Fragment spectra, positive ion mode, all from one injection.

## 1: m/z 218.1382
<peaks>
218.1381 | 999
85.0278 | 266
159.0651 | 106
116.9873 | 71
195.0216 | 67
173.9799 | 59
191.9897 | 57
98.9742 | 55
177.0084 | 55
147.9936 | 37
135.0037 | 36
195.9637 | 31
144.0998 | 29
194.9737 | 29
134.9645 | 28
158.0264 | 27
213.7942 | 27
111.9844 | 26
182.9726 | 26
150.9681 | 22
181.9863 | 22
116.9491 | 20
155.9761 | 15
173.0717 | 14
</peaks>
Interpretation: Ion formula C10H20NO4+; adduct and structure open. tR 0.8 min.

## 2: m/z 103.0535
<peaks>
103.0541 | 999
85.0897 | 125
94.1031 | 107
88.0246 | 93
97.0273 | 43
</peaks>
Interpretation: Tentative composition C8H7+. A better scan would help confirm this. tR 1.1 min.

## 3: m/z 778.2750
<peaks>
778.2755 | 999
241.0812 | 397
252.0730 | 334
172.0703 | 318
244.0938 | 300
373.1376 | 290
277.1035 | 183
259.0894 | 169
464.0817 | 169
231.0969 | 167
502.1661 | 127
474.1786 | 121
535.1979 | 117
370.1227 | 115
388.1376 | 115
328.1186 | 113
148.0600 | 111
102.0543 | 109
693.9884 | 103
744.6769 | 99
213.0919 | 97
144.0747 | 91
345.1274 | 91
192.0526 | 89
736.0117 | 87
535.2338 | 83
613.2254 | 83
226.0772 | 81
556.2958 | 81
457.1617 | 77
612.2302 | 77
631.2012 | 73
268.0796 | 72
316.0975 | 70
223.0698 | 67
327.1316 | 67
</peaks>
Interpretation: Low-mass fragments fit 148.0600 C5H10NO4+, 102.0543 C4H8NO2+. tR 1.6 min.

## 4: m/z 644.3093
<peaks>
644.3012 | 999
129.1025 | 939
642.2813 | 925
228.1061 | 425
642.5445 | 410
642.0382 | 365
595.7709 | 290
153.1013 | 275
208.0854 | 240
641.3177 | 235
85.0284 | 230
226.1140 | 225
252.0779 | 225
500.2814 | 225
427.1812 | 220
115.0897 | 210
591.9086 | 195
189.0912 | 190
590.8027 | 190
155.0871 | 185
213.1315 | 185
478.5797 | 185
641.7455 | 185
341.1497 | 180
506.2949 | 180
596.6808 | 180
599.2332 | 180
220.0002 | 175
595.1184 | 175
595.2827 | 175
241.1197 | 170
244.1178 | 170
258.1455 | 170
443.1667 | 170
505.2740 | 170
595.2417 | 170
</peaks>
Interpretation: Low-mass fragments fit 129.1025 C6H13N2O+, 85.0284 C4H5O2+. tR 1.7 min.

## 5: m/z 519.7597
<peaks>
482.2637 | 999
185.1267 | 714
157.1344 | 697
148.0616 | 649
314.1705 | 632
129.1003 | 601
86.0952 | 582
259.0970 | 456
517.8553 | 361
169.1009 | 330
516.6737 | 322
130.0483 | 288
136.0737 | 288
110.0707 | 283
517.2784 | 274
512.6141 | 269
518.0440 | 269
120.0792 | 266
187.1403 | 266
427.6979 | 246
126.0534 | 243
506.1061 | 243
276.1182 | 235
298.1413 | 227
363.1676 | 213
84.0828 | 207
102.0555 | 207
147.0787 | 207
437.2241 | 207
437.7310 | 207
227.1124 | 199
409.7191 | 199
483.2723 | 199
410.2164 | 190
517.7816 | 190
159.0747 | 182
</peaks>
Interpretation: Low-mass fragments fit 169.1009 C13H13+, 110.0707 C5H8N3+. Possible markers: 110.0707 (histidine immonium). tR 1.9 min.

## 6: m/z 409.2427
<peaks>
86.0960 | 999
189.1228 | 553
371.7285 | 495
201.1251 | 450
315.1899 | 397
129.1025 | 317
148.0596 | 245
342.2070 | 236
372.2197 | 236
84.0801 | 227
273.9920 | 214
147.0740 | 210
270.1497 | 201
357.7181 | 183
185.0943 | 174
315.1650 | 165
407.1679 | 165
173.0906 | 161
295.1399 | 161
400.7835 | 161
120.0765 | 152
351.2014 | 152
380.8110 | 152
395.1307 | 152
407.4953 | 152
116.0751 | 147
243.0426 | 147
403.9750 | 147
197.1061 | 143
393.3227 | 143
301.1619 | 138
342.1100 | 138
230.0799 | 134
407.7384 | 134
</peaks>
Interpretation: Low-mass fragments fit 129.1025 C6H13N2O+, 86.0960 C5H12N+, 84.0801 C5H10N+. Possible markers: 86.0960 (leucine or isoleucine immonium), 84.0801 (lysine or pipecolate immonium). tR 1.9 min.

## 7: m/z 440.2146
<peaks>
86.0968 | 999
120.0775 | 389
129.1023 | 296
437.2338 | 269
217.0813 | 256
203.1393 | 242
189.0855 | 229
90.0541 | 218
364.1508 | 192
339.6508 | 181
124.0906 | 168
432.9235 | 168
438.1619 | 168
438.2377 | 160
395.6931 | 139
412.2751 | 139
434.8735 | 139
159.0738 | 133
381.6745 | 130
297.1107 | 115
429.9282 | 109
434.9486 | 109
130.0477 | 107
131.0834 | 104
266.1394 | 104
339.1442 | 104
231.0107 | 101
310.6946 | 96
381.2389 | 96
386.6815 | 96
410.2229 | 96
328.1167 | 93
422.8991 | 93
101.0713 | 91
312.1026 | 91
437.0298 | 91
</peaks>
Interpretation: Low-mass fragments fit 129.1023 C6H13N2O+, 101.0713 C4H9N2O+, 90.0541 C3H8NO2+, 86.0968 C5H12N+. Possible markers: 86.0968 (leucine or isoleucine immonium). tR 2.0 min.

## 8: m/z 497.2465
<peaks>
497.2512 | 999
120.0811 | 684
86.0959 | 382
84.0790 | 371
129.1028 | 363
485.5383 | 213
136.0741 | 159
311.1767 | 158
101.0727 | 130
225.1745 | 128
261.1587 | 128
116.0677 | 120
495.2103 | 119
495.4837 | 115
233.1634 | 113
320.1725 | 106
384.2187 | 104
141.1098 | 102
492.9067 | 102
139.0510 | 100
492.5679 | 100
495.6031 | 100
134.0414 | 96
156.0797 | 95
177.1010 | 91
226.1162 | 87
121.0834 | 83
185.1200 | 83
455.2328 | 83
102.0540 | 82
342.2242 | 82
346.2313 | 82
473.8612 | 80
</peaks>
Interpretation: Low-mass fragments fit 156.0797 C11H10N+, 120.0811 C8H10N+, 102.0540 C4H8NO2+, 86.0959 C5H12N+. Possible markers: 120.0811 (phenylalanine immonium), 86.0959 (leucine or isoleucine immonium). tR 2.0 min.

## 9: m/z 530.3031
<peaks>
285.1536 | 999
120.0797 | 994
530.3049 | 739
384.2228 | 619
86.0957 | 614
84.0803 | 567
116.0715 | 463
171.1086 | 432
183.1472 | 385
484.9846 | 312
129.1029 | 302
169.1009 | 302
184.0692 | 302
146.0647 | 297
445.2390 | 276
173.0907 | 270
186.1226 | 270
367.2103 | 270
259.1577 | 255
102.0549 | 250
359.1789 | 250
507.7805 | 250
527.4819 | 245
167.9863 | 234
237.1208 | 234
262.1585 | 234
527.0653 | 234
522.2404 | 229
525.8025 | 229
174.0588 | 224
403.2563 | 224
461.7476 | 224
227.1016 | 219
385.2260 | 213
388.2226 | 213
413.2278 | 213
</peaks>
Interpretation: Low-mass fragments fit 169.1009 C13H13+, 102.0549 C4H8NO2+, 86.0957 C5H12N+, 84.0803 C5H10N+. Possible markers: 86.0957 (leucine or isoleucine immonium), 84.0803 (lysine or pipecolate immonium). tR 2.2 min.

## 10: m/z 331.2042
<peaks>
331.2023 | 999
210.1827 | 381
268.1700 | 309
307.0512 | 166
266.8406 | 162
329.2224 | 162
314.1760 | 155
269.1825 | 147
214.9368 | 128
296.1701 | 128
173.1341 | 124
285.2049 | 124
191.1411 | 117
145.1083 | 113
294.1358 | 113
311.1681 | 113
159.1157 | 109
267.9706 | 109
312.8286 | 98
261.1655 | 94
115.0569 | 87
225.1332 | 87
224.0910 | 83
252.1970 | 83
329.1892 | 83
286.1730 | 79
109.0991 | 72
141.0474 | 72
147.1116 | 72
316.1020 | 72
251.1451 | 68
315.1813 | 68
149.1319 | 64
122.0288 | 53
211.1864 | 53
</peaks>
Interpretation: Low-mass fragments fit 159.1157 C12H15+, 149.1319 C11H17+. tR 2.4 min.

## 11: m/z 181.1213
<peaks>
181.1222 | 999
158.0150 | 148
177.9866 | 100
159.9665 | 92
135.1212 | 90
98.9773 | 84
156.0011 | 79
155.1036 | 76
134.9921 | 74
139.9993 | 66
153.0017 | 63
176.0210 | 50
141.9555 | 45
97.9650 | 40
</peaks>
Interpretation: Ion formula C11H17O2+; adduct and structure open. A better scan would help confirm this. tR 2.9 min.

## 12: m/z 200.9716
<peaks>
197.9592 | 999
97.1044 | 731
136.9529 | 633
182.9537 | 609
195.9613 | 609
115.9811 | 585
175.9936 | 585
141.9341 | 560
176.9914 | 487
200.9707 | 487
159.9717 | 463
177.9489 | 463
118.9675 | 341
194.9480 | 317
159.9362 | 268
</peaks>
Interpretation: Likely inorganic or metal-containing ion. tR 4.0 min.

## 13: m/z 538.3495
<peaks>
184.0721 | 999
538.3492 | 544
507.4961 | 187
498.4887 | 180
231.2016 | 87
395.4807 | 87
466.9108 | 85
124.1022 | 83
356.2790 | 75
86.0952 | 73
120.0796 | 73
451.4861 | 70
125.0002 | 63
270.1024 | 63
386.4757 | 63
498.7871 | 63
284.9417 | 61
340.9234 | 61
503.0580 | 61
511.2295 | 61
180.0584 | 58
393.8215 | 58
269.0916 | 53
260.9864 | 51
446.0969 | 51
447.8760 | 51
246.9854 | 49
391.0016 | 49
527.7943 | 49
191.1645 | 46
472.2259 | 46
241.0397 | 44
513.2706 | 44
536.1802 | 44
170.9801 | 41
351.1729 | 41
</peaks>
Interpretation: C26H53NO8P+; most likely C26H52NO8P as [M+H]+. No structure assigned. Likely class: Glycerophospholipids. tR 4.9 min.
Peak assignments: 538.3492 = C26H53NO8P+ (precursor) | 356.2790 = C20H38NO4+ (loss of C6H15O4P) | 191.1645 = C10H23O3+ | 184.0721 = C5H15NO4P+ | 125.0002 = C2H6O4P+ | 120.0796 = C8H10N+

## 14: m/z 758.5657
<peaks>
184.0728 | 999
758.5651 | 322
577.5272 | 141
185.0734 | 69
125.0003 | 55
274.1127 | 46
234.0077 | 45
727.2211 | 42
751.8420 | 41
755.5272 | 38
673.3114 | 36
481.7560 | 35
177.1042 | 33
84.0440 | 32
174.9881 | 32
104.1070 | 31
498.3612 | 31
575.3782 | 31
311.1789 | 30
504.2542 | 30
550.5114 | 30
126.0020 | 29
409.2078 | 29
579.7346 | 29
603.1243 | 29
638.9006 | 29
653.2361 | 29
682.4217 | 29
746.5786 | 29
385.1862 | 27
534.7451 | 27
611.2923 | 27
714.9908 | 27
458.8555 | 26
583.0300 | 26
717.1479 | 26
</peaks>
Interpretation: C42H81NO8P+; most likely C42H80NO8P as [M+H]+. No structure assigned. Likely class: Glycerophospholipids. tR 5.8 min.
Peak assignments: 758.5651 = C42H81NO8P+ (precursor) | 184.0728 = C5H15NO4P+ | 125.0003 = C2H6O4P+

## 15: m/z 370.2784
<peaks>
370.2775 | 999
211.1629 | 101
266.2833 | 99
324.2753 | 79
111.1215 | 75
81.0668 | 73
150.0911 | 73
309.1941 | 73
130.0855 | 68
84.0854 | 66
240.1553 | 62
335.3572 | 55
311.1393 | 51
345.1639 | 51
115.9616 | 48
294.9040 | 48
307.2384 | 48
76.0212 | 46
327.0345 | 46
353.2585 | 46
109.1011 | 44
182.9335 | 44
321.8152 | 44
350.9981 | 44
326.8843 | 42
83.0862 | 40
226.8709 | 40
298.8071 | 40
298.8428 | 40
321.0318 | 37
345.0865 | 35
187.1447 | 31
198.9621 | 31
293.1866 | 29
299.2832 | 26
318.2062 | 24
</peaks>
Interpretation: Low-mass fragments fit 150.0911 C9H12NO+, 109.1011 C8H13+. tR 6.0 min.

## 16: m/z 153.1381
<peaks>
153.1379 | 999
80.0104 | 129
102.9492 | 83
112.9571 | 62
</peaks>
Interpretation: Tentative composition C9H17N2+. A better scan would help confirm this. tR 6.0 min.

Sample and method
Organism or sample type: Mus musculus
Instrument: maXis
Run details: health: autism spectrum disorder model
Project: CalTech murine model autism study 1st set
